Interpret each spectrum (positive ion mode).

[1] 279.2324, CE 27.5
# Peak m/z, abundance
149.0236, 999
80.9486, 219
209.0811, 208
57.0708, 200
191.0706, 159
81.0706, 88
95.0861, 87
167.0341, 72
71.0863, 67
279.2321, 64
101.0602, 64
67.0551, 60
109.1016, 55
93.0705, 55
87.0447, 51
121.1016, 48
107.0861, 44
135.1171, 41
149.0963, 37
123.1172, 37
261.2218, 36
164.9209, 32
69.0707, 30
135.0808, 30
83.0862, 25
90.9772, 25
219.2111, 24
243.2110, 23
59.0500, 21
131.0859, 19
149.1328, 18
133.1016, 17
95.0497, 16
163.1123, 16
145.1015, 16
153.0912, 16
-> Ion formula C18H31O2+; adduct and structure open. This ion alone may not settle the call. Some main peaks are unassigned, so the spectrum may be mixed. The spectrum may be mixed. Retention 576 s.

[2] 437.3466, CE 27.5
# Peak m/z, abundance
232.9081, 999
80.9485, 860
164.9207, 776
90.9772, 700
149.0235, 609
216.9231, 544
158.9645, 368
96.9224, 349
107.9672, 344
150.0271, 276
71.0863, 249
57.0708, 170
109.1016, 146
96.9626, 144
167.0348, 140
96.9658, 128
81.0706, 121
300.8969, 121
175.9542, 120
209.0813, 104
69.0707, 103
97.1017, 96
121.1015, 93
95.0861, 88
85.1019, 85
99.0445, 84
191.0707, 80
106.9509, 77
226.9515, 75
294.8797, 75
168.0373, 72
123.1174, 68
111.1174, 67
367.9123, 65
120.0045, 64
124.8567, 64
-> Ion formula C26H46NO4+; adduct and structure open. The selected precursor is its M+1 isotope peak. Retention 577 s.

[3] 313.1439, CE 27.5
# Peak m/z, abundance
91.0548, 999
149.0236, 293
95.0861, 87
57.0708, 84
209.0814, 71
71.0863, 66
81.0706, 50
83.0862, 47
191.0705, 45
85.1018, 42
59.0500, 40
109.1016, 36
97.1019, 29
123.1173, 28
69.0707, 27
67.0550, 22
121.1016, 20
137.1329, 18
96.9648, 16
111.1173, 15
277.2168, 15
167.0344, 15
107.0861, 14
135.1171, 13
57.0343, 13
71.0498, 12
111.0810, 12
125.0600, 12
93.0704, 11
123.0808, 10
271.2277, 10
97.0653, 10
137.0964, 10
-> [M+H]+ of C19H20O4; probably Benzyl butyl phthalate, CCCCOC(=O)c1ccccc1C(=O)OCc1ccccc1 or a near isomer. The spectrum may be mixed. Retention 573 s.
Candidates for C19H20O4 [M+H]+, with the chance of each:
  Benzyl butyl phthalate, CCCCOC(=O)c1ccccc1C(=O)OCc1ccccc1 0.90
  other 0.10
Fragment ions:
  209.0814: C11H13O4+ loss of C8H8
  191.0705: C11H11O3+ loss of C8H10O
  149.0236: C8H5O3+ loss of C11H16O
  95.0861: C7H11+
  91.0548: C7H7+
  85.1018: C6H13+
  83.0862: C6H11+
  81.0706: C6H9+
  71.0863: C5H11+
  57.0708: C4H9+

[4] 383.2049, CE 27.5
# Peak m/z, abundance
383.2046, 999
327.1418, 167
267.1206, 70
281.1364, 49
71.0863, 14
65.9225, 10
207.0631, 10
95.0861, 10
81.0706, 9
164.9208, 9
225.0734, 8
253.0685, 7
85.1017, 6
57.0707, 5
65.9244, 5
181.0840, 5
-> Ion formula C18H32NaO7+; adduct and structure open. Retention 585 s.

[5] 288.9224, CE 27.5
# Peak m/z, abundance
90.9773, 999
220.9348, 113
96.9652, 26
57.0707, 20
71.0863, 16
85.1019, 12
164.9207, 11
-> Reads as inorganic or metal-containing ion. Retention 587 s.

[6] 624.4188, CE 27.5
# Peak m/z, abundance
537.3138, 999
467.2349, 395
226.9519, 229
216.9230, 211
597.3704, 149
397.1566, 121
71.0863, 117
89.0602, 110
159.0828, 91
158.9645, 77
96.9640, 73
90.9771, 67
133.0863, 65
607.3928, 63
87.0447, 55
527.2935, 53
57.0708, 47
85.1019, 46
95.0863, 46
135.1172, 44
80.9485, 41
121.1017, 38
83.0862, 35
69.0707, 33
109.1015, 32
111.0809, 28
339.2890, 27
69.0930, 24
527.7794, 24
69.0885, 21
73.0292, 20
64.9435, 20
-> Ion formula C38H59NO4P+; adduct and structure open. This ion alone may not settle the call. Retention 574 s.

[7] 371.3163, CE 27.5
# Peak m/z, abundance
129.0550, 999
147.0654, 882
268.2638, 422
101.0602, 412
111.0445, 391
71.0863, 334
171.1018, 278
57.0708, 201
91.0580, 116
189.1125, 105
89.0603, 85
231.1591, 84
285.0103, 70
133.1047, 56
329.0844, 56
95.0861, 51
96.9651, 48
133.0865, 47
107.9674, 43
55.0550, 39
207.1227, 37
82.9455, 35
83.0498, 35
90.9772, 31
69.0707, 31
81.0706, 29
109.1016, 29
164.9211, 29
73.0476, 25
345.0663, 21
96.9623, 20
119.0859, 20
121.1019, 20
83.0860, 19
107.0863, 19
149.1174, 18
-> [M+H]+ of C22H42O4; best candidate, uncertain: Di(2-ethylhexyl) adipate, CCCCC(CC)COC(=O)CCCCC(=O)OCC(CC)CCCC. Retention 573 s.
Candidates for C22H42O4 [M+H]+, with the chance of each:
  Di(2-ethylhexyl) adipate, CCCCC(CC)COC(=O)CCCCC(=O)OCC(CC)CCCC 0.68
  Dioctyl adipate, CCCCCCCCOC(=O)CCCCC(=O)OCCCCCCCC 0.08
  other 0.24
Fragment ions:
  189.1125: C9H17O4+ loss of C13H26
  171.1018: C9H15O3+
  147.0654: C6H11O4+
  129.0550: C6H9O3+
  111.0445: C6H7O2+
  101.0602: C5H9O2+
  95.0861: C7H11+
  71.0863: C5H11+
  57.0708: C4H9+

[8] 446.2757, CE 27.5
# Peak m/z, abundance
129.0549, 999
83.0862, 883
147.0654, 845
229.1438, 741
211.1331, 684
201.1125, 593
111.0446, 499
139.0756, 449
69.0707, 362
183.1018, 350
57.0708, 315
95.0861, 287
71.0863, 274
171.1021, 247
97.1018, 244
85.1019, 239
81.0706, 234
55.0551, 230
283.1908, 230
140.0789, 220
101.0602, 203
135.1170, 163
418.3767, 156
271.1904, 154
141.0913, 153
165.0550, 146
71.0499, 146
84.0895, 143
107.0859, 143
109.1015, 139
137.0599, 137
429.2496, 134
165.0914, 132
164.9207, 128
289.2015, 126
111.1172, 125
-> C22H40NO8+; most likely C22H36O8 as [M+NH4]+. No structure assigned. The spectrum may be mixed. Retention 573 s.
Candidates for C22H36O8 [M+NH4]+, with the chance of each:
  O=C1CCCCCCC(=O)OCCCCOC(=O)CCCCC(=O)OCCCCO1 (in silico) 0.16
  CC1(C)COC(=O)CCCCC(=O)OCC(C)(C)COC(=O)CCCCC(=O)OC1 0.06
  other 0.78
Fragment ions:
  429.2496: C22H37O8+ loss of NH3
  289.2015: C15H29O5+ loss of C7H11NO3
  283.1908: C16H27O4+ loss of C6H13NO4
  229.1438: C12H21O4+
  211.1331: C12H19O3+
  201.1125: C10H17O4+
  183.1018: C10H15O3+
  171.1021: C9H15O3+
  165.0914: C10H13O2+
  165.0550: C9H9O3+
  147.0654: C6H11O4+
  141.0913: C8H13O2+
  139.0756: C8H11O2+
  137.0599: C8H9O2+
  129.0549: C6H9O3+
  111.1172: C8H15+
  111.0446: C6H7O2+
  109.1015: C8H13+
  107.0859: C8H11+
  101.0602: C5H9O2+
  97.1018: C7H13+
  95.0861: C7H11+
  85.1019: C6H13+
  83.0862: C6H11+
  81.0706: C6H9+
  71.0863: C5H11+
  71.0499: C4H7O+
  69.0707: C5H9+
  57.0708: C4H9+
  55.0551: C4H7+

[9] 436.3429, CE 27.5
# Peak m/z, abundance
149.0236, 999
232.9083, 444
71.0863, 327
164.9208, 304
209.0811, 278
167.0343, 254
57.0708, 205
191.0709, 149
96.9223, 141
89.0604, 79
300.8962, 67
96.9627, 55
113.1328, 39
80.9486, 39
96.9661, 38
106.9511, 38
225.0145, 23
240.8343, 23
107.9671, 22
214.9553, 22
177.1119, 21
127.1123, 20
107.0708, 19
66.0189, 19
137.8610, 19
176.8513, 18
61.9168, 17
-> [M+NH4]+ of C26H42O4; a weak lead is Diisononyl phthalate, CC(C)CCCCCCOC(=O)c1ccccc1C(=O)OCCCCCCC(C)C or something close to it. Class: Benzene and substituted derivatives. Retention 583 s.
Candidates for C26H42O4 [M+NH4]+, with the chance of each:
  Diisononyl phthalate, CC(C)CCCCCCOC(=O)c1ccccc1C(=O)OCCCCCCC(C)C 0.27
  3-O-pentadecyl 1-O-propyl benzene-1,3-dicarboxylate, CCCCCCCCCCCCCCCOC(=O)c1cccc(C(=O)OCCC)c1 0.03
  Dinonyl phthalate, CCCCCCCCCOC(=O)c1ccccc1C(=O)OCCCCCCCCC 0.03
  Octyl decyl phthalate, CCCCCCCCCCOC(=O)c1ccccc1C(=O)OCCCCCCCC 0.03
  other 0.64
Fragment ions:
  209.0811: C11H13O4+
  191.0709: C11H11O3+
  167.0343: C8H7O4+
  149.0236: C8H5O3+
  71.0863: C5H11+
  57.0708: C4H9+

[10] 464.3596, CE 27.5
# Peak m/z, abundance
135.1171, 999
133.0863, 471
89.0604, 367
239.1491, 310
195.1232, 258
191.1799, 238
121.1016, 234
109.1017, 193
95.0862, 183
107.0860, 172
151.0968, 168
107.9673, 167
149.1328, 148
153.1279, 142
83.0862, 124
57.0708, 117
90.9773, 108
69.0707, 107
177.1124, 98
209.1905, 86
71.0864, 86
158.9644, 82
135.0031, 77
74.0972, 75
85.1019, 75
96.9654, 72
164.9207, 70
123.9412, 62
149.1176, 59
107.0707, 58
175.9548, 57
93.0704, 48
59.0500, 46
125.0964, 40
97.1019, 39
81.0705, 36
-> Ion formula probably C24H50NO7+. The call may need more than this one scan. Retention 583 s.
Candidates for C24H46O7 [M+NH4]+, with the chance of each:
  Tetraethylene glycol di(2-ethylhexanoate), CCCCC(CC)C(=O)OCCOCCOCCOCCOC(=O)C(CC)CCCC 0.48
  2-[2-[2-(2-octanoyloxyethoxy)ethoxy]ethoxy]ethyl octanoate, CCCCCCCC(=O)OCCOCCOCCOCCOC(=O)CCCCCCC 0.03
  other 0.49
Fragment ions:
  239.1491: C10H23O6+
  209.1905: C14H25O+
  195.1232: C8H19O5+
  191.1799: C14H23+
  153.1279: C10H17O+
  151.0968: C6H15O4+
  125.0964: C8H13O+
  109.1017: C8H13+
  107.0860: C8H11+
  107.0707: C4H11O3+
  95.0862: C7H11+
  93.0704: C7H9+
  85.1019: C6H13+
  83.0862: C6H11+
  71.0864: C5H11+
  69.0707: C5H9+
  59.0500: C3H7O+
  57.0708: C4H9+

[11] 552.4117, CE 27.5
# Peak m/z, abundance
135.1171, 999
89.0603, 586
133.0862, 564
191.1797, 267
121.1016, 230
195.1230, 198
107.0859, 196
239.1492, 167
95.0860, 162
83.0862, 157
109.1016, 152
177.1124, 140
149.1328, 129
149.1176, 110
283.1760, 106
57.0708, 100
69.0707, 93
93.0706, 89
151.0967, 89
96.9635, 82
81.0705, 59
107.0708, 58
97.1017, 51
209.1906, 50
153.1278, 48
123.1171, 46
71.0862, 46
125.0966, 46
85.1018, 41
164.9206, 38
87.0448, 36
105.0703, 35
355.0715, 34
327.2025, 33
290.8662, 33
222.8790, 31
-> Ion formula probably C28H58NO9+. Retention 580 s.
Fragment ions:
  283.1760: C12H27O7+
  239.1492: C10H23O6+
  209.1906: C14H25O+
  195.1230: C8H19O5+
  191.1797: C14H23+
  177.1124: C8H17O4+
  153.1278: C10H17O+
  151.0967: C6H15O4+
  133.0862: C6H13O3+
  125.0966: C8H13O+
  109.1016: C8H13+
  107.0859: C8H11+
  107.0708: C4H11O3+
  97.1017: C7H13+
  95.0860: C7H11+
  93.0706: C7H9+
  89.0603: C4H9O2+
  85.1018: C6H13+
  83.0862: C6H11+
  81.0705: C6H9+
  71.0862: C5H11+
  69.0707: C5H9+
  57.0708: C4H9+

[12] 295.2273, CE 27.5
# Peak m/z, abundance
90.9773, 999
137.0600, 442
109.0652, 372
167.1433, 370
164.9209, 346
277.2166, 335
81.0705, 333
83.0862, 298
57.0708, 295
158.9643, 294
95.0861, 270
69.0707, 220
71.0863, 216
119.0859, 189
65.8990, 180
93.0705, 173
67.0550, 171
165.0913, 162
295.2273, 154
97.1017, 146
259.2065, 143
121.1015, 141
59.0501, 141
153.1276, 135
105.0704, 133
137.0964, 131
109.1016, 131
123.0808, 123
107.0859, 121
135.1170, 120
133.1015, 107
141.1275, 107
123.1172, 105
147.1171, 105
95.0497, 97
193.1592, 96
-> Ion formula C18H31O3+; adduct and structure open. Retention 574 s.
Fragment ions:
  295.2273: C18H31O3+ (precursor)
  277.2166: C18H29O2+ loss of H2O
  259.2065: C18H27O+ loss of 2 H2O
  193.1592: C13H21O+ loss of C5H10O2
  167.1433: C11H19O+ loss of C7H12O2
  165.0913: C10H13O2+ loss of C8H18O
  153.1276: C10H17O+ loss of C8H14O2
  147.1171: C11H15+ loss of C7H16O3
  141.1275: C9H17O+ loss of C9H14O2
  137.0964: C9H13O+ loss of C9H18O2
  137.0600: C8H9O2+ loss of C10H22O
  133.1015: C10H13+ loss of C8H18O3
  123.0808: C8H11O+ loss of C10H20O2
  119.0859: C9H11+ loss of C9H20O3
  109.1016: C8H13+ loss of C10H18O3
  109.0652: C7H9O+ loss of C11H22O2
  107.0859: C8H11+ loss of C10H20O3
  105.0704: C8H9+ loss of C10H22O3
  97.1017: C7H13+ loss of C11H18O3
  95.0861: C7H11+
  95.0497: C6H7O+
  93.0705: C7H9+
  83.0862: C6H11+
  81.0705: C6H9+
  71.0863: C5H11+
  69.0707: C5H9+
  67.0550: C5H7+
  59.0501: C3H7O+
  57.0708: C4H9+

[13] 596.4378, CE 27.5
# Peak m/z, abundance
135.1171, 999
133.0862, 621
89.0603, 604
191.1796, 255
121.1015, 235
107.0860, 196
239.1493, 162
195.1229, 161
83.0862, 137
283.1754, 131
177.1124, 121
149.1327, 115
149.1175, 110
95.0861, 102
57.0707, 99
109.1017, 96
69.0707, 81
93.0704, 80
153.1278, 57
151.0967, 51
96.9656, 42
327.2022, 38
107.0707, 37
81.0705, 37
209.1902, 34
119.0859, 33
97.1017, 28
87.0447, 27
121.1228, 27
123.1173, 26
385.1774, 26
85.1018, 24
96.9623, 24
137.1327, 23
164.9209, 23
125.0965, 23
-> Ion formula probably C30H62NO10+. Retention 578 s.
Fragment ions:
  239.1493: C10H23O6+
  195.1229: C8H19O5+
  191.1796: C14H23+
  177.1124: C8H17O4+
  153.1278: C10H17O+
  151.0967: C6H15O4+
  133.0862: C6H13O3+
  109.1017: C8H13+
  107.0860: C8H11+
  95.0861: C7H11+
  93.0704: C7H9+
  89.0603: C4H9O2+
  83.0862: C6H11+
  69.0707: C5H9+
  57.0707: C4H9+

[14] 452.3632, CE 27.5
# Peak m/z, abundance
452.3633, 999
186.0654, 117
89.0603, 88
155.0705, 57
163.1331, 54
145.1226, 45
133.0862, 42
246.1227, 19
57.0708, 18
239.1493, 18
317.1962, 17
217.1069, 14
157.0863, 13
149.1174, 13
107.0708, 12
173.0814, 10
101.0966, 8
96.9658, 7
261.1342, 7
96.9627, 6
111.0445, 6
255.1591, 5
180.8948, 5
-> Low-mass fragments fit 163.1331 C8H19O3+, 157.0863 C8H13O3+, 145.1226 C8H17O2+, 133.0862 C6H13O3+, 111.0445 C6H7O2+, 107.0708 C4H11O3+, 101.0966 C6H13O+, 89.0603 C4H9O2+. Retention 574 s.

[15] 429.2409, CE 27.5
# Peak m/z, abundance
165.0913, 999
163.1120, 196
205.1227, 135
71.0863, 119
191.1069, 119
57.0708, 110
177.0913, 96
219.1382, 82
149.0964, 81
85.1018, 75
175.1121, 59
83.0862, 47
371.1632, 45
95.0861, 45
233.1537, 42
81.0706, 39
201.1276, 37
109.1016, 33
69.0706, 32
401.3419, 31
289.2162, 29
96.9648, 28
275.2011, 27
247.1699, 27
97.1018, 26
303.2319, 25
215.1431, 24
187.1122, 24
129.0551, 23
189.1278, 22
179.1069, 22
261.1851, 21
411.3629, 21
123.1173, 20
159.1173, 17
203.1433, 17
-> [M+K]+ of C24H38O4; best candidate, uncertain: 9'-Carboxy-alpha-chromanol, Cc1c(C)c2c(c(C)c1O)CCC(C)(CCCC(C)CCCC(C)C(=O)O)O2. A better scan would help confirm this. The spectrum may be mixed. Retention 576 s.
Candidates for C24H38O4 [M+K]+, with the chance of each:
  9'-Carboxy-alpha-chromanol, Cc1c(C)c2c(c(C)c1O)CCC(C)(CCCC(C)CCCC(C)C(=O)O)O2 0.56
  other 0.44
Fragment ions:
  371.1632: C20H28KO4+ loss of C4H10
  233.1537: C15H21O2+ loss of C9H17KO2
  219.1382: C14H19O2+
  205.1227: C13H17O2+
  191.1069: C12H15O2+
  177.0913: C11H13O2+
  175.1121: C12H15O+
  165.0913: C10H13O2+
  163.1120: C11H15O+
  149.0964: C10H13O+
  95.0861: C7H11+
  85.1018: C6H13+
  83.0862: C6H11+
  71.0863: C5H11+
  57.0708: C4H9+

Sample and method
Organism or sample type: Homo sapiens
Mass spectrometer: Thermo Q Exactive Orbitrap
Preparation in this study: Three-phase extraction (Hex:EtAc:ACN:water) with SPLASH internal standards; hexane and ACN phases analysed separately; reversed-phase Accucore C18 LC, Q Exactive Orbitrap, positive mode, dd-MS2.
Sample metadata: clinical group: healthy; material: adipose tissue; extract: hexane phase (neutral lipids); chromatography: Reversed phase; Thermo Accucore C18 (150 x 2.1mm,2.6um); sample source: Gluteal WAT
Dataset: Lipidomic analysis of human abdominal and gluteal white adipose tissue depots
